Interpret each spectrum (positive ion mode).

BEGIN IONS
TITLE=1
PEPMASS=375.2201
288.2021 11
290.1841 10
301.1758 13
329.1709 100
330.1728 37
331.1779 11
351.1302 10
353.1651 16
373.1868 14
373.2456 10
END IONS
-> Tentative composition C22H31O5+. This scan alone may not settle the call. Confidence 0.57. RT = 6.0 min.
Assigned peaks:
  m/z 329.1709 C20H25O4+ loss of C2H6O

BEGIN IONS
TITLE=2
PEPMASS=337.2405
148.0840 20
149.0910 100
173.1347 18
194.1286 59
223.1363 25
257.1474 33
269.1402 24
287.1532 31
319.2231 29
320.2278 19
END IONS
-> Tentative composition C20H33O4+. This scan alone may not settle the call. Much of the strong signal is not assigned to this ion. RT = 6.3 min

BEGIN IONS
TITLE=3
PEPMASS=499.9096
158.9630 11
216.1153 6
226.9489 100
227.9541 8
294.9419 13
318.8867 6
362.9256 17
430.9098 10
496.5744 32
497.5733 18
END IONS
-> Reads as inorganic or metal-containing ion. Confidence 0.80. RT = 11.5 min

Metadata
Source: Cyanobacteria
Instrument: maXis
Preparation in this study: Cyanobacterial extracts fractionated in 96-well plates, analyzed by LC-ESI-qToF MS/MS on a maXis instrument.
Method: LC-ESI-qToF MS/MS, maXis
Dataset: Cyanobacteria
MassIVE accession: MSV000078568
